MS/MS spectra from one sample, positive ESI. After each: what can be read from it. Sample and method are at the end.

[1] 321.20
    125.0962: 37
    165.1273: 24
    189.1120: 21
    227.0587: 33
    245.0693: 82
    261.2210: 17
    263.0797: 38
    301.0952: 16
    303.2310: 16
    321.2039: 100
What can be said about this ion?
Small ions: 165.1273 C11H17O+, 125.0962 C8H13O+. Formula: undetermined. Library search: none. Retention time: 4.8 min.

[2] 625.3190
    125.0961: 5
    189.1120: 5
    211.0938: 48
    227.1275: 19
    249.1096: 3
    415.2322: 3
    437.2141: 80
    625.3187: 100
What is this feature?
Small ions: 125.0961 C8H13O+. Formula: undetermined. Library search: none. Retention time: 4.8 min.

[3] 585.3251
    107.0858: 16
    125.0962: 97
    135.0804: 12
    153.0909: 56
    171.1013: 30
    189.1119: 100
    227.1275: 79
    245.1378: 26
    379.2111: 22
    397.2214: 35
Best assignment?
Small ions: 171.1013 C9H15O3+, 135.0804 C9H11O+, 125.0962 C8H13O+, 107.0858 C8H11+. Formula: undetermined. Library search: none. Retention time: 4.8 min.

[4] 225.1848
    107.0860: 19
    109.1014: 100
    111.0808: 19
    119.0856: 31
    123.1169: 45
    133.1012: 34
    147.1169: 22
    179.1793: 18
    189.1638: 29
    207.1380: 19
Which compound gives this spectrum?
Small ions: 123.1169 C9H15+, 111.0808 C7H11O+, 109.1014 C8H13+, 107.0860 C8H11+. Formula: undetermined. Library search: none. Retention time: 4.8 min.

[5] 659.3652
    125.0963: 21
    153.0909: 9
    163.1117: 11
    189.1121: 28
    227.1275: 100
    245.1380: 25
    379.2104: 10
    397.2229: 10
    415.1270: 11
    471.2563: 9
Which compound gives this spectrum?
Small ions: 163.1117 C11H15O+, 125.0963 C8H13O+. Formula: undetermined. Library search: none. Retention time: 4.8 min.

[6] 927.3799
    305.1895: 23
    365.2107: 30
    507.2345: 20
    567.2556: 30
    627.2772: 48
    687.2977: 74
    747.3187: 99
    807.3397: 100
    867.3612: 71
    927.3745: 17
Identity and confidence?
Formula: undetermined. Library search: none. Retention time: 4.8 min.

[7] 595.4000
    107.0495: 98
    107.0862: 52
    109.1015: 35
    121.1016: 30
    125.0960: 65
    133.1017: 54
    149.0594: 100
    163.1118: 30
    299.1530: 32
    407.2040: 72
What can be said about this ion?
Small ions: 163.1118 C11H15O+, 133.1017 C10H13+, 125.0960 C8H13O+, 109.1015 C8H13+, 107.0495 C7H7O+. Formula: undetermined. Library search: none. Retention time: 4.8 min.

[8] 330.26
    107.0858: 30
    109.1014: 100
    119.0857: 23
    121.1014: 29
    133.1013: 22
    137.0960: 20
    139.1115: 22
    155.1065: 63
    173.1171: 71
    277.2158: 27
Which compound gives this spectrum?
Small ions: 119.0857 C9H11+, 109.1014 C8H13+, 107.0858 C8H11+. Formula: undetermined. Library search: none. Retention time: 4.8 min.

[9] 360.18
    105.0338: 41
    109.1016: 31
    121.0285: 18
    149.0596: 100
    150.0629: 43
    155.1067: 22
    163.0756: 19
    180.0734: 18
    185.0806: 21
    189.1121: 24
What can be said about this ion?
Small ions: 155.1067 C9H15O2+, 109.1016 C8H13+. Formula: undetermined. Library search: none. Retention time: 4.8 min.

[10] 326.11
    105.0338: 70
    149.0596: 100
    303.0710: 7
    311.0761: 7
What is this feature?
Formula: undetermined. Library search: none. Retention time: 4.9 min.

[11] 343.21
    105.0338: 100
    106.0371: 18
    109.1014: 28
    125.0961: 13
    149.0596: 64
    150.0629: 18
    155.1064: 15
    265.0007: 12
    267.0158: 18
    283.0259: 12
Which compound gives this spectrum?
Small ions: 155.1064 C9H15O2+, 125.0961 C8H13O+, 109.1014 C8H13+. Formula: undetermined. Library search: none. Retention time: 4.9 min.

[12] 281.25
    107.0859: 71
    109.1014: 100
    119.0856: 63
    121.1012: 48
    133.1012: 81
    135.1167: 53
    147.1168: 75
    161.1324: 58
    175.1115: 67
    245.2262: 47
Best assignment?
Formula: undetermined. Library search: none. Retention time: 4.9 min.

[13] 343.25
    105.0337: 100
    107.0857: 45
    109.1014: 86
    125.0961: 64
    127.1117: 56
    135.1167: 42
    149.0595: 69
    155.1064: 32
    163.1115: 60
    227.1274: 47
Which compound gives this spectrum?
Small ions: 135.1167 C10H15+, 127.1117 C8H15O+, 125.0961 C8H13O+, 109.1014 C8H13+, 107.0857 C8H11+. Formula: undetermined. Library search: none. Retention time: 4.9 min.

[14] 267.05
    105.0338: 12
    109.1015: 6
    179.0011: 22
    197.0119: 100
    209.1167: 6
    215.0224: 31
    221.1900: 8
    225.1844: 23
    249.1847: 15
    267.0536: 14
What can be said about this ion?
Formula: undetermined. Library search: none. Retention time: 4.9 min.

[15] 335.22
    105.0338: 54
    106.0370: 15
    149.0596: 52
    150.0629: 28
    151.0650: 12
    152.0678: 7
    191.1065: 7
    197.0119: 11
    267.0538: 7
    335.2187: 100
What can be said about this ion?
Formula: undetermined. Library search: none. Retention time: 4.9 min.

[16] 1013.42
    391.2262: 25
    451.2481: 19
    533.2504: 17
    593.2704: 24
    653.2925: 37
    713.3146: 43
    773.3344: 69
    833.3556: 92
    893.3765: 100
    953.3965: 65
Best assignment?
Formula: undetermined. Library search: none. Retention time: 4.9 min.

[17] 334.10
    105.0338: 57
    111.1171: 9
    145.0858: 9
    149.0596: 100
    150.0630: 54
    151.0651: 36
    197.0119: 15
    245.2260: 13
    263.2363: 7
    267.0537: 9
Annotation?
Small ions: 145.0858 C7H13O3+, 111.1171 C8H15+. Formula: undetermined. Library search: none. Retention time: 4.9 min.

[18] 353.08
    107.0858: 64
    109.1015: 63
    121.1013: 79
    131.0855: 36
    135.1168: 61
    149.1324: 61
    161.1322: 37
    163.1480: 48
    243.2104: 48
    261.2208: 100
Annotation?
Small ions: 161.1322 C12H17+, 149.1324 C11H17+, 135.1168 C10H15+, 131.0855 C10H11+, 109.1015 C8H13+, 107.0858 C8H11+. Formula: undetermined. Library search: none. Retention time: 4.9 min.

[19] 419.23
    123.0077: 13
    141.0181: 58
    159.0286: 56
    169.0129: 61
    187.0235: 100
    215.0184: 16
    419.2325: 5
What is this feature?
Small ions: 159.0286 C6H7O5+, 141.0181 C6H5O4+. Formula: undetermined. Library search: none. Retention time: 4.9 min.

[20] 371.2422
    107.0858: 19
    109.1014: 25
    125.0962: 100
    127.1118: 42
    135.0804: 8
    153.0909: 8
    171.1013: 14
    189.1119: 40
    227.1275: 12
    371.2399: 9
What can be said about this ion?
Small ions: 171.1013 C9H15O3+, 135.0804 C9H11O+, 127.1118 C8H15O+, 125.0962 C8H13O+, 109.1014 C8H13+, 107.0858 C8H11+. Formula: undetermined. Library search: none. Retention time: 4.9 min.

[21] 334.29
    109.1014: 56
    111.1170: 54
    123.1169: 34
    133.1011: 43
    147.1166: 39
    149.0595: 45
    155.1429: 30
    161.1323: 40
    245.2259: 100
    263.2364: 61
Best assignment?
Small ions: 133.1011 C10H13+, 123.1169 C9H15+, 111.1170 C8H15+, 109.1014 C8H13+. Formula: undetermined. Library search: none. Retention time: 5.0 min.

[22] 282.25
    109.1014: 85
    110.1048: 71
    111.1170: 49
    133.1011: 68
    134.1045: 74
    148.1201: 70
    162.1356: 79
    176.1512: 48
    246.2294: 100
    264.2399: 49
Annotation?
Best ion formula, uncertain: C18H33O2+. What was isolated is the M+1 isotope of that ion. Retention time: 5.0 min.

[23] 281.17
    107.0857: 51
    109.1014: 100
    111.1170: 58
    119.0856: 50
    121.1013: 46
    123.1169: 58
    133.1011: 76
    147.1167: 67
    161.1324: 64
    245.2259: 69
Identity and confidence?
Small ions: 161.1324 C12H17+, 147.1167 C11H15+, 133.1011 C10H13+, 123.1169 C9H15+, 119.0856 C9H11+, 111.1170 C8H15+, 109.1014 C8H13+, 107.0857 C8H11+. Formula: undetermined. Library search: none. Retention time: 5.0 min.

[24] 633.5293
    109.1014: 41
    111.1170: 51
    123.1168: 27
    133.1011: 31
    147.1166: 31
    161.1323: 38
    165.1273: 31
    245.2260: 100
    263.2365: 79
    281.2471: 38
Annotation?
Small ions: 165.1273 C11H17O+, 161.1323 C12H17+, 147.1166 C11H15+, 133.1011 C10H13+, 123.1168 C9H15+, 111.1170 C8H15+, 109.1014 C8H13+. Formula: undetermined. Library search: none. Retention time: 5.0 min.

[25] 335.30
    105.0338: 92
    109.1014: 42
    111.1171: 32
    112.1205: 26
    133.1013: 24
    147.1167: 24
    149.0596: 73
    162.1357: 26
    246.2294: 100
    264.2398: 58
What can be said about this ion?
Small ions: 133.1013 C10H13+, 111.1171 C8H15+, 109.1014 C8H13+. Formula: undetermined. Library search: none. Retention time: 5.0 min.

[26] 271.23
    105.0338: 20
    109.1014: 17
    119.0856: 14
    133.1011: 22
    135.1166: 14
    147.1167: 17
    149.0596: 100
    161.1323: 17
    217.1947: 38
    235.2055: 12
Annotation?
Formula: undetermined. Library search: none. Retention time: 5.0 min.

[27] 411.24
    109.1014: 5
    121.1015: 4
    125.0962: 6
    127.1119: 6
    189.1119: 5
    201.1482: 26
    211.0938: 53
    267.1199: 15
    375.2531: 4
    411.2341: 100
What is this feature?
Small ions: 127.1119 C8H15O+, 125.0962 C8H13O+, 109.1014 C8H13+. Formula: undetermined. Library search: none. Retention time: 5.0 min.

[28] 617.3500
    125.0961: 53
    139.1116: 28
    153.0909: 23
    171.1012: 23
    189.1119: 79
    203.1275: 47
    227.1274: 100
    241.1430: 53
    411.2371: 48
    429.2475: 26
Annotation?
Small ions: 171.1012 C9H15O3+, 139.1116 C9H15O+, 125.0961 C8H13O+. Formula: undetermined. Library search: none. Retention time: 5.0 min.

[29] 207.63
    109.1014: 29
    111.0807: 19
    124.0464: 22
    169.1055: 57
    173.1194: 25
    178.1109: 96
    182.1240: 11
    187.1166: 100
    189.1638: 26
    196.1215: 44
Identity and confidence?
Formula: undetermined. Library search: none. Retention time: 5.0 min.

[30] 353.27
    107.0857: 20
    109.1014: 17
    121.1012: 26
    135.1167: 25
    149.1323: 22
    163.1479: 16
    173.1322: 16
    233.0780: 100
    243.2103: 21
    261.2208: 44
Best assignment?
Small ions: 163.1479 C12H19+, 149.1323 C11H17+, 135.1167 C10H15+, 109.1014 C8H13+, 107.0857 C8H11+. Formula: undetermined. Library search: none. Retention time: 5.0 min.

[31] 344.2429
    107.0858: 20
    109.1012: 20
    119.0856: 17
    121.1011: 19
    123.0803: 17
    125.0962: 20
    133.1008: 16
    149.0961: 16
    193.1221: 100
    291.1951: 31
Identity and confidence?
Small ions: 133.1008 C10H13+, 125.0962 C8H13O+, 123.0803 C8H11O+, 119.0856 C9H11+, 109.1012 C8H13+, 107.0858 C8H11+. Formula: undetermined. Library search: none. Retention time: 5.0 min.

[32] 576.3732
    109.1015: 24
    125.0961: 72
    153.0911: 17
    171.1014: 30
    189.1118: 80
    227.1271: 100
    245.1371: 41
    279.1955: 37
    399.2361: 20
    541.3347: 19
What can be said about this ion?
Small ions: 171.1014 C9H15O3+, 153.0911 C9H13O2+, 125.0961 C8H13O+, 109.1015 C8H13+. Formula: undetermined. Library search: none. Retention time: 5.0 min.

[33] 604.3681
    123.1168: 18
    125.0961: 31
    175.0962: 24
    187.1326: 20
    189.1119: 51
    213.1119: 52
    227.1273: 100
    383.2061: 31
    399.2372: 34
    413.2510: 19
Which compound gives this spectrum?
Small ions: 125.0961 C8H13O+, 123.1168 C9H15+. Formula: undetermined. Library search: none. Retention time: 5.0 min.

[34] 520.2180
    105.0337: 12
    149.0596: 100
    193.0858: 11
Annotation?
Formula: undetermined. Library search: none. Retention time: 5.0 min.

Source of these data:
Organisms in the study include: Homo sapiens, Felis catus
MS platform: qExactive
Method: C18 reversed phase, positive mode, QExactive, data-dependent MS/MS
Extract: 70% methanol swab extract
Dataset: Fermentation Festival Samples GNPS
Accession: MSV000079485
